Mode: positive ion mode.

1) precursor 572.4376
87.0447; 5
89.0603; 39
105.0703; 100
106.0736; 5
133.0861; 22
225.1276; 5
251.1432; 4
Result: Tentatively CCCCCCCCCCOCCOCCOCCOCCOCCOCCOCCOCCOCCO or a related isomer (C28H58O10, [M+NH4]+). Elutes at 2.1 min.
Ranked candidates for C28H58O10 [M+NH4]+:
- 51% CCCCCCCCCCOCCOCCOCCOCCOCCOCCOCCOCCOCCO
- 49% other
Fragment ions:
- 87.0447 = C4H7O2+
- 89.0603 = C4H9O2+
- 105.0703 = C8H9+
- 133.0861 = C6H13O3+
- 225.1276 = C16H17O+
- 251.1432 = C18H19O+

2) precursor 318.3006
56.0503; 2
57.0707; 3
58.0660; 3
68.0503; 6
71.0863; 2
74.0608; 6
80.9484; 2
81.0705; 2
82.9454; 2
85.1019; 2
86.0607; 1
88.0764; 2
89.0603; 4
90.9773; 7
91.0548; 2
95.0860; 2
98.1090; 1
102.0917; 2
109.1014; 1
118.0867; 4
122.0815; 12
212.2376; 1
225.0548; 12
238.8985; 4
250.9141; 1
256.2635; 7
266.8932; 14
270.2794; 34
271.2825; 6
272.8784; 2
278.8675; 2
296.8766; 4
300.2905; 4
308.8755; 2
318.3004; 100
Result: Ion formula probably C18H40NO3+. Elutes at 2.2 min.
Fragment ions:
- 56.0503 = C3H6N+
- 57.0707 = C4H9+
- 58.0660 = C3H8N+
- 68.0503 = C4H6N+
- 71.0863 = C5H11+
- 74.0608 = C3H8NO+
- 81.0705 = C6H9+
- 85.1019 = C6H13+
- 86.0607 = C4H8NO+
- 88.0764 = C4H10NO+
- 91.0548 = C7H7+
- 95.0860 = C7H11+
- 102.0917 = C5H12NO+
- 109.1014 = C8H13+
- 118.0867 = C5H12NO2+
- 122.0815 = C4H12NO3+ loss of C14H28
- 212.2376 = C14H30N+ loss of C4H10O3
- 256.2635 = C16H34NO+ loss of C2H6O2
- 270.2794 = C17H36NO+ loss of CH4O2
- 300.2905 = C18H38NO2+ loss of H2O
- 318.3004 = C18H40NO3+ precursor

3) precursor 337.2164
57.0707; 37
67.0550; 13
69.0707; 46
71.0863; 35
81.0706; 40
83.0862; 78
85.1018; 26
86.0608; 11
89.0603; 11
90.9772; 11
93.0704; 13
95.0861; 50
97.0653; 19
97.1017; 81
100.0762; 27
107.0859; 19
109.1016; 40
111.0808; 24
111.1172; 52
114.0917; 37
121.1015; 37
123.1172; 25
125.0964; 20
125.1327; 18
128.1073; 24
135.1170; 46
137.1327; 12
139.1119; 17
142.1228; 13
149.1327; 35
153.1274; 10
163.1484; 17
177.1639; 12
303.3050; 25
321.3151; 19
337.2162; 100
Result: Small ions: 163.1484 C12H19+, 149.1327 C11H17+, 137.1327 C10H17+, 135.1170 C10H15+, 128.1073 C7H14NO+, 125.1327 C9H17+, 125.0964 C8H13O+, 121.1015 C9H13+, 114.0917 C6H12NO+, 111.1172 C8H15+, 111.0808 C7H11O+, 109.1016 C8H13+, 107.0859 C8H11+, 100.0762 C5H10NO+, 97.1017 C7H13+, 97.0653 C6H9O+, 95.0861 C7H11+, 93.0704 C7H9+, 89.0603 C4H9O2+, 86.0608 C4H8NO+, 85.1018 C6H13+, 83.0862 C6H11+, 81.0706 C6H9+, 71.0863 C5H11+, 69.0707 C5H9+, 67.0550 C5H7+, 57.0707 C4H9+. Elutes at 2.3 min.

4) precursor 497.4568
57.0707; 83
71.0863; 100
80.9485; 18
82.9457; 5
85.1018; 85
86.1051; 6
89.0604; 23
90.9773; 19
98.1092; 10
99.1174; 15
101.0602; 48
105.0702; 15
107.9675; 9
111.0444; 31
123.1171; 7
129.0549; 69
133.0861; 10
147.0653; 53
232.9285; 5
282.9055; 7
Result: Small ions: 129.0549 C6H9O3+, 111.0444 C6H7O2+, 105.0702 C8H9+, 101.0602 C5H9O2+, 99.1174 C7H15+, 89.0604 C4H9O2+, 85.1018 C6H13+, 71.0863 C5H11+, 57.0707 C4H9+. Often a marker: 89.0604 (polyethylene glycol unit); isomers are possible. Elutes at 2.3 min.

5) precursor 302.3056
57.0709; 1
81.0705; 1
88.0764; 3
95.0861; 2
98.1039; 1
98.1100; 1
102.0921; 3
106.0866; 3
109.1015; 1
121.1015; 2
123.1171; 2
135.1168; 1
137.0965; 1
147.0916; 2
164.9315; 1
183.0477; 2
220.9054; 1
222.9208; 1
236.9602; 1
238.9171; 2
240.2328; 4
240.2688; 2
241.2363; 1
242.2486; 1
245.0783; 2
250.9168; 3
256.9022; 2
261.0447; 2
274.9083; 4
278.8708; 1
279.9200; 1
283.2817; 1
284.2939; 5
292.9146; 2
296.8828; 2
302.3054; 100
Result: The ion is C18H40NO2+. Elutes at 2.4 min.

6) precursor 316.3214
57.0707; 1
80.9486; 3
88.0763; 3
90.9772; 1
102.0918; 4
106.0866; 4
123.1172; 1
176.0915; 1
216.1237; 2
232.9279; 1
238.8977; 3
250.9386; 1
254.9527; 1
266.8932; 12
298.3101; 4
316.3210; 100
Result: The ion is C19H42NO2+. Elutes at 2.4 min.

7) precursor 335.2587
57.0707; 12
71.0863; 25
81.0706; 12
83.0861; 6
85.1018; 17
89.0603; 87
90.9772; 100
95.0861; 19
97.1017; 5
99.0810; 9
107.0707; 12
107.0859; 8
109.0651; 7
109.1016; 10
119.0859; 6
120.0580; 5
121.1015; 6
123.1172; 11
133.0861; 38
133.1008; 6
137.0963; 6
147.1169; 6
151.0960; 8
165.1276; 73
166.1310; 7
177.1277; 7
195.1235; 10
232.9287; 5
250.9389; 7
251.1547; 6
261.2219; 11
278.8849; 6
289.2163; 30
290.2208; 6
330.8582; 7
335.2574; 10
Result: Ion formula probably C21H35O3+. Elutes at 2.4 min.
Fragment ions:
- 57.0707 = C4H9+
- 71.0863 = C5H11+
- 81.0706 = C6H9+
- 83.0861 = C6H11+
- 85.1018 = C6H13+
- 95.0861 = C7H11+
- 97.1017 = C7H13+
- 99.0810 = C6H11O+
- 107.0707 = C4H11O3+
- 107.0859 = C8H11+
- 109.0651 = C7H9O+
- 109.1016 = C8H13+
- 119.0859 = C9H11+
- 121.1015 = C9H13+
- 133.1008 = C10H13+
- 137.0963 = C9H13O+ loss of C12H22O2
- 147.1169 = C11H15+ loss of C10H20O3
- 165.1276 = C11H17O+ loss of C10H18O2
- 177.1277 = C12H17O+ loss of C9H18O2
- 261.2219 = C18H29O+ loss of C3H6O2
- 289.2163 = C19H29O2+ loss of C2H6O
- 335.2574 = C21H35O3+ precursor

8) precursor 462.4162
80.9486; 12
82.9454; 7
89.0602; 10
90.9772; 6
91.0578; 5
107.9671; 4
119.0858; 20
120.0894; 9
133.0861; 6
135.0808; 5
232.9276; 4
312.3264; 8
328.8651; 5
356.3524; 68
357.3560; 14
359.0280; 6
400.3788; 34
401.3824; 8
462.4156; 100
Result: Tentative formulas, best first: C26H56NO5+, score 0.59. Assuming C26H56NO5+: fragments: 400.3788 C24H50NO3+, 356.3524 C22H46NO2+, 312.3264 C20H42NO+, 135.0808 C9H11O+, 119.0858 C9H11+. Elutes at 2.6 min.

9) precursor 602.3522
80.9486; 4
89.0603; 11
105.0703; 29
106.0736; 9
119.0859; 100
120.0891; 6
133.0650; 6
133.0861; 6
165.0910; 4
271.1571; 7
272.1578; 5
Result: Small ions: 119.0859 C9H11+, 105.0703 C8H9+, 89.0603 C4H9O2+. Elutes at 2.7 min.

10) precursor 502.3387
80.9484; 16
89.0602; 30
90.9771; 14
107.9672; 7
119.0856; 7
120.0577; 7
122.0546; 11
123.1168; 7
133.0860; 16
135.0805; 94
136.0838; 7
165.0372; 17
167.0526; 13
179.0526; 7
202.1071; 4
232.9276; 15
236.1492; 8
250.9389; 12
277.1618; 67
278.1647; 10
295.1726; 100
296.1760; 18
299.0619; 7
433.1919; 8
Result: Small ions: 119.0856 C9H11+, 89.0602 C4H9O2+. Often a marker: 89.0602 (polyethylene glycol unit); isomers are possible. Elutes at 2.8 min.

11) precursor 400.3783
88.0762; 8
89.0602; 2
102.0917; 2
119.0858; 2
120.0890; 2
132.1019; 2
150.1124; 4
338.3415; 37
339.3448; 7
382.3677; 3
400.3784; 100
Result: The ion is C24H50NO3+. Elutes at 3.0 min.

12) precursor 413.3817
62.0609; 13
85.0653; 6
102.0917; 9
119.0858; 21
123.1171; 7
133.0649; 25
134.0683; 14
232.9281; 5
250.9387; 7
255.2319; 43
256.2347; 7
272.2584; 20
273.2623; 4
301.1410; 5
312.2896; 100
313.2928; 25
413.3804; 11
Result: Small ions: 119.0858 C9H11+, 102.0917 C5H12NO+, 85.0653 C5H9O+, 62.0609 C2H8NO+. Elutes at 3.0 min.

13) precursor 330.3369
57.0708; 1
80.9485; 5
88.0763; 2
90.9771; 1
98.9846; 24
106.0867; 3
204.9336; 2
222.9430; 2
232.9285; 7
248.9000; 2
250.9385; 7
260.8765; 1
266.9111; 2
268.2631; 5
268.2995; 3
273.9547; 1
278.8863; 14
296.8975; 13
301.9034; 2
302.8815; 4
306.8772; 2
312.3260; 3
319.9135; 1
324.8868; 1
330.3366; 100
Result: Small ions: 106.0867 C4H12NO2+, 88.0763 C4H10NO+, 57.0708 C4H9+. Elutes at 3.2 min.

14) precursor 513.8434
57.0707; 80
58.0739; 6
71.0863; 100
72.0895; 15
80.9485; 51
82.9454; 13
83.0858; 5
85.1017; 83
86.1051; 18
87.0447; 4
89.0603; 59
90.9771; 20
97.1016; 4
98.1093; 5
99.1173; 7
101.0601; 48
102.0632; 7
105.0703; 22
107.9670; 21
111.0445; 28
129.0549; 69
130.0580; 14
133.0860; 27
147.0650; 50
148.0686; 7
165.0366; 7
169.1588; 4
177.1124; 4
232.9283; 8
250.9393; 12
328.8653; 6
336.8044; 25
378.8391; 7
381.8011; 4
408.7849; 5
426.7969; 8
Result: Small ions: 129.0549 C6H9O3+, 111.0445 C6H7O2+, 105.0703 C8H9+, 101.0601 C5H9O2+, 99.1173 C7H15+, 89.0603 C4H9O2+, 85.1017 C6H13+, 71.0863 C5H11+, 57.0707 C4H9+. Often a marker: 89.0603 (polyethylene glycol unit); isomers are possible. Elutes at 3.4 min.

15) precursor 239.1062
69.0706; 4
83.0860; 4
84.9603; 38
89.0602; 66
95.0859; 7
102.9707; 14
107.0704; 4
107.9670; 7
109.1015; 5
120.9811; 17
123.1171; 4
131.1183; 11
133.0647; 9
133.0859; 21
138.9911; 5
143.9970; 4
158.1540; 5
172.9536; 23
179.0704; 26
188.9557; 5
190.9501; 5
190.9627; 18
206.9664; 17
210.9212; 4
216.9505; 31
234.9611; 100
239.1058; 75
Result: Ion formula probably C8H19N2O4S+. The call may need more than this one scan. Some main peaks are unassigned, so the spectrum may be mixed. Elutes at 3.5 min.

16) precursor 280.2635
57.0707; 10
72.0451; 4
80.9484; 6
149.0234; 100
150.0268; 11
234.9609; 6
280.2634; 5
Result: Ion formula probably C18H34NO+. The call may need more than this one scan. Some main peaks are unassigned, so the spectrum may be mixed. Elutes at 3.6 min.

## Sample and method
Sample origin: Mus musculus
Instrument: Q Exactive Plus
Study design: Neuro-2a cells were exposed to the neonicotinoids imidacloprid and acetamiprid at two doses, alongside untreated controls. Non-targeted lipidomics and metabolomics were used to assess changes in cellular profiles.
Run details: material: cells; strain: Neuro-2a; treatment: untreated control; dose: 0
Study: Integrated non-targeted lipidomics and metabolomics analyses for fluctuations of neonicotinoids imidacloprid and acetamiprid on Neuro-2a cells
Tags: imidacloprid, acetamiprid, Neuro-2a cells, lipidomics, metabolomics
